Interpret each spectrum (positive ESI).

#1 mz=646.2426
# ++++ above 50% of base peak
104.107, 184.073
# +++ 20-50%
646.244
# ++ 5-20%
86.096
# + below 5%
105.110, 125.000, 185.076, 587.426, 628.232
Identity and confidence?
By mass alone: 104.107 C5H14NO+, 86.096 C5H12N+. Commonly read as 104.107 (choline), though other structures fit. Ranked ion formulas (unconfirmed): C27H40N3O15+ 0.08. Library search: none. Retention time: 839 s.

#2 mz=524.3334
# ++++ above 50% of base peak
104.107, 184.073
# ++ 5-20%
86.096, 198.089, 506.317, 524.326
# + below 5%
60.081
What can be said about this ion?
Fragment formulas: 184.073 C5H15NO4P+, 104.107 C5H14NO+. Ion C25H51NO8P+, likely [M+H]+ of C25H50NO8P; structure open. Retention time: 828 s.

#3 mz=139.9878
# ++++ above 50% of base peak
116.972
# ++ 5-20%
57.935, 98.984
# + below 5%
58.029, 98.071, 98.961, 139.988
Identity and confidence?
Reads as inorganic or metal-containing ion. Retention time: 838 s.

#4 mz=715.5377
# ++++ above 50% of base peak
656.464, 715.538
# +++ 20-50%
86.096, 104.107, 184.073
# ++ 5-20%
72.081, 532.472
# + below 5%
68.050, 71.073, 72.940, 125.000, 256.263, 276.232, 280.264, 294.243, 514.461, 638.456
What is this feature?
Mass differences fit C3H9N to 656.464. Assigned ions: 656.464 C36H67NO7P+, 184.073 C5H15NO4P+, 86.096 C5H12N+. Tentatively the lipid SM 34:3;O3 (C39H75N2O7P, [M+H]+). Retention time: 836 s.

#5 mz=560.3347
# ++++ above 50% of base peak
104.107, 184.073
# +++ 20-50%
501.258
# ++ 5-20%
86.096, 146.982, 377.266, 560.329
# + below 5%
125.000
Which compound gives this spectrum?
Main product ions: 184.073 C5H15NO4P+, 104.107 C5H14NO+, 86.096 C5H12N+. Likely the lipid PC 20:3 (C28H50NO8P, [M+H]+). Retention time: 837 s.

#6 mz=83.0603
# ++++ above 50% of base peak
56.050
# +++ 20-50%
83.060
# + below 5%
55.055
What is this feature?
Mass differences fit HCN to 56.050. Ion C4H7N2+, likely [M+H]+ of C4H6N2; structure open. Class: Azoles. This scan alone may not settle the call. Retention time: 835 s.
Structure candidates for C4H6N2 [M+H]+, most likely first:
Fomepizole, Cc1cn[nH]c1 0.35
1-Methylimidazole, Cn1ccnc1 0.07
4-methylimidazole, Cc1cnc[nH]1 0.06
something else 0.52

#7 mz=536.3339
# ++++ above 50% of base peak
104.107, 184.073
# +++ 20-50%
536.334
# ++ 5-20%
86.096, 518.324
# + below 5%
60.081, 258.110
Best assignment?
Mass differences fit H2O to 518.324. Assigned ions: 518.324 C26H49NO7P+, 184.073 C5H15NO4P+, 104.107 C5H14NO+, 86.096 C5H12N+. Tentatively the lipid LPC 18:2;O (C26H50NO8P, [M+H]+). Retention time: 831 s.

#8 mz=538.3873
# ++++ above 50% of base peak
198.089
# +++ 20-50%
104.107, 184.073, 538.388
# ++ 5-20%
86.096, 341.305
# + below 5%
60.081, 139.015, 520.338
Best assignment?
Main product ions: 198.089 C6H17NO4P+, 104.107 C5H14NO+. Ion C27H57NO7P+, likely [M+H]+ of C27H56NO7P; structure open. Retention time: 830 s.
Structure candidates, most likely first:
CCCCCCCCCCCCCCCCOCC(COP(=O)(OC)OCC[N+](C)(C)C)OC(C)=O as [M]+ 0.12
CCCCCCCCCCCCCCCCCC(=O)OCC(O)COP(=O)([O-])OCCC[N+](C)(C)C as [M+H]+ 0.05
CCCCCCCCCCCCCCCCCC(=O)OCC(COP(=O)(O)OCC[N+](C)(C)C)OC as [M+H]+ 0.03
something else 0.80

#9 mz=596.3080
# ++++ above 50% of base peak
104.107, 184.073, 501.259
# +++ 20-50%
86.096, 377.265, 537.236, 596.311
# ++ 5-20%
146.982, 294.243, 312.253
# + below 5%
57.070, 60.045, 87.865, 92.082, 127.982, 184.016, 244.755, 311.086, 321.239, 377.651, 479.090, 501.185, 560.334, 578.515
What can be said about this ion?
Mass differences fit C3H9N to 537.236. Tentative composition C26H53ClNNaO8P+. Another ion of the same compound would help confirm this. Retention time: 837 s.

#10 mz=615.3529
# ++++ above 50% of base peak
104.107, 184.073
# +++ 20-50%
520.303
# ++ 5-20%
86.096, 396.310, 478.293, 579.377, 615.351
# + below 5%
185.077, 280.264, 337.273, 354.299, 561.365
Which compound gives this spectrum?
Mass differences fit HCl to 579.377. Tentative composition C28H57ClN2O8P+. Another ion of the same compound would help confirm this. Retention time: 830 s.

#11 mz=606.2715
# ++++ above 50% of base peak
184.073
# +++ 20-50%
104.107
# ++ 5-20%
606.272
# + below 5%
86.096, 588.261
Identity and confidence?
By mass alone: 104.107 C5H14NO+. Commonly read as 104.107 (choline), though other structures fit. Ranked ion formulas (unconfirmed): C25H45NNaO14+ 0.26. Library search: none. Retention time: 835 s.

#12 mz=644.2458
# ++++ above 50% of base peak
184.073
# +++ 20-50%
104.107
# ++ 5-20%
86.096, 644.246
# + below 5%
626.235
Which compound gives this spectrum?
By mass alone: 104.107 C5H14NO+, 86.096 C5H12N+. Commonly read as 104.107 (choline), though other structures fit. Ranked ion formulas (unconfirmed): C34H39NNaO10+ 0.31. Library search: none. Retention time: 831 s.

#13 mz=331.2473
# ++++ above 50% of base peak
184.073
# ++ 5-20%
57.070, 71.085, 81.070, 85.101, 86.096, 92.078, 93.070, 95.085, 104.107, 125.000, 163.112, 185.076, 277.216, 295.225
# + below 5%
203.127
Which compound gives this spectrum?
Mass differences fit 3 H2O to 277.216. By mass alone: 95.085 C7H11+, 86.096 C5H12N+, 85.101 C6H13+, 71.085 C5H11+, 57.070 C4H9+. No formula scored well. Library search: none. Retention time: 831 s.

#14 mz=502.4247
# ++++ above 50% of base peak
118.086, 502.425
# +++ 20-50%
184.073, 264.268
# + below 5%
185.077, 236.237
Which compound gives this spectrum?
Ranked ion formulas (unconfirmed): C32H56NO3+ 0.82. If C32H56NO3+: main product ions: 264.268 C18H34N+, 118.086 C5H12NO2+. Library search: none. Retention time: 840 s.

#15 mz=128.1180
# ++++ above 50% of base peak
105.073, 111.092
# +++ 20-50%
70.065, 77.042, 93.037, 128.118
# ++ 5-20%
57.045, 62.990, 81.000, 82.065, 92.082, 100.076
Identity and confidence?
Mass differences fit NH3 to 111.092. Ion C6H14N3+, likely [M+H]+ of C6H13N3; structure open. Retention time: 841 s.

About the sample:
Organism or sample type: Homo sapiens
This injection: material: serum; method: LC-MS/MS positive, data-dependent MS2 setting IE0
Data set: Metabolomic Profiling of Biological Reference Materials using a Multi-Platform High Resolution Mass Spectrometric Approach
Tags: Metabolomics, Biofluid
